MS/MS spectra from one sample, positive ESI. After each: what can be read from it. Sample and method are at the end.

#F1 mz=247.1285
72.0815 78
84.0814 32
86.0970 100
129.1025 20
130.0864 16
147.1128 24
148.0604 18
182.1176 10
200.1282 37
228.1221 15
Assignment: Tentatively aspartylleucine, CC(C)CC(NC(=O)C(N)CC(=O)O)C(=O)O or a related isomer (C10H18N2O5, [M+H]+). Likely class: Carboxylic acids and derivatives. Elutes at 0.4 min.
Assigned peaks: 148.0604: C5H10NO4+ (loss of C5H9NO); 147.1128: C6H15N2O2+; 130.0864: C6H12NO2+; 129.1025: C6H13N2O+; 86.0970: C5H12N+; 84.0814: C5H10N+; 72.0815: C4H10N+

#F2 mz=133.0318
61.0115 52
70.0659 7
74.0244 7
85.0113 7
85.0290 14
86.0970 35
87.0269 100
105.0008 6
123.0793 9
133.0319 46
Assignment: Mass differences fit CH2O2 to 87.0269, CH4S to 85.0290. Low-mass fragments fit 85.0290 C4H5O2+. No formula scored well. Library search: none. Elutes at 0.3 min.

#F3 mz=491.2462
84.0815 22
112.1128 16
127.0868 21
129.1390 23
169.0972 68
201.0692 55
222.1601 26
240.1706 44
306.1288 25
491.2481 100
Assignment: Low-mass fragments fit 129.1390 C7H17N2+, 127.0868 C6H11N2O+, 112.1128 C7H14N+, 84.0815 C5H10N+. Often a marker: 84.0815 (lysine or pipecolate immonium); isomers are possible. No formula scored well. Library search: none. Elutes at 0.4 min.

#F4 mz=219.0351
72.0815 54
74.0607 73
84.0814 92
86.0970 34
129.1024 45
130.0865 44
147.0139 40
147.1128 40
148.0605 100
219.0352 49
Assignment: No formula scored well. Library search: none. Elutes at 0.3 min.

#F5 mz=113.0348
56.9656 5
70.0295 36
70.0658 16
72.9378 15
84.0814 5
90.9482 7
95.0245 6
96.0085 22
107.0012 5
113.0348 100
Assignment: [M+H]+ of C4H4N2O2, probably Uracil, O=c1cc[nH]c(=O)[nH]1. Elutes at 0.3 min.
Chance of each structure for C4H4N2O2 [M+H]+: Uracil, O=c1cc[nH]c(=O)[nH]1 (76%); other (24%)
Assigned peaks: 113.0348: C4H5N2O2+ precursor; 96.0085: C4H2NO2+ (loss of NH3); 95.0245: C4H3N2O+ (loss of H2O); 70.0295: C3H4NO+ (loss of HNCO)

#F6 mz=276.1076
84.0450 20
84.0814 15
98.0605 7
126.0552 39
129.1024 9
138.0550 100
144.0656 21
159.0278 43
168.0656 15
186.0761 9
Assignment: [M+H-H2O]+ of C11H19NO8, probably N-Acetylmuramic Acid, CC(=O)NC1C(O)OC(CO)C(O)C1OC(C)C(=O)O. Likely class: Organooxygen compounds. Elutes at 0.4 min.
Chance of each structure: N-Acetylmuramic Acid, CC(=O)NC1C(O)OC(CO)C(O)C1OC(C)C(=O)O as [M+H-H2O]+ (72%); CC(O)=NC1C2OCC(O2)C(O)C1OC(C)C(=O)O as [M+H]+ (17%); other (11%)
Assigned peaks: 186.0761: C8H12NO4+ (loss of C3H6O3); 168.0656: C8H10NO3+; 144.0656: C6H10NO3+; 138.0550: C7H8NO2+; 126.0552: C6H8NO2+; 98.0605: C5H8NO+; 84.0814: C5H10N+; 84.0450: C4H6NO+

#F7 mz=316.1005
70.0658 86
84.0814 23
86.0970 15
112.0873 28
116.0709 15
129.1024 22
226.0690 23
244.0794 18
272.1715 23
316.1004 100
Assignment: Tentatively N-Acetylmuramic Acid, CC(=O)NC1C(O)OC(CO)C(O)C1OC(C)C(=O)O or a related isomer (C11H19NO8, [M+Na]+). Elutes at 0.4 min.
Chance of each structure for C11H19NO8 [M+Na]+: N-Acetylmuramic Acid, CC(=O)NC1C(O)OC(CO)C(O)C1OC(C)C(=O)O (69%); other (31%)
Assigned peaks: 316.1004: C11H19NNaO8+ precursor; 244.0794: C8H15NNaO6+ (loss of C3H4O2); 226.0690: C8H13NNaO5+ (loss of C3H6O3); 116.0709: C5H10NO2+; 86.0970: C5H12N+; 84.0814: C5H10N+; 70.0658: C4H8N+

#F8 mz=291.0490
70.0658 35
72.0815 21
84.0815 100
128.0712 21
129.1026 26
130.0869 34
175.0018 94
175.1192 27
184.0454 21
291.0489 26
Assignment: Best ion formula, uncertain: C10H12KN4O4+. Another ion of the same compound would help confirm this. Elutes at 0.3 min.
Assigned peaks: 291.0489: C10H12KN4O4+ precursor; 175.0018: C5H4KN4O+; 128.0712: C6H10NO2+; 84.0815: C5H10N+; 72.0815: C4H10N+; 70.0658: C4H8N+

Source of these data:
Source: Rattus norvegicus
Instrument: Q Exactive
Study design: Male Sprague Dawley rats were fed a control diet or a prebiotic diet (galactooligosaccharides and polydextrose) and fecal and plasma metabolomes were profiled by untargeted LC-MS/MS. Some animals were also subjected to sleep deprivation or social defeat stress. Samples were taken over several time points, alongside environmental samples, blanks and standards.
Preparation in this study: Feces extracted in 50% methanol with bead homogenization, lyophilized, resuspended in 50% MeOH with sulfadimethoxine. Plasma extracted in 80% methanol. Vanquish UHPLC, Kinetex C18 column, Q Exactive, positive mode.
Time: time point 3
Sleep: ad libitum
Extract: methanol-water methanol-water (1:1)
Strain: Sprague Dawley
Treatment: control diet
Latitude and longitude as deposited: 42.06 N, 87.67 W
Material: feces
Method: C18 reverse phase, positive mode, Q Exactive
Data set: ONR Primary - Stool and Plasma
Accession: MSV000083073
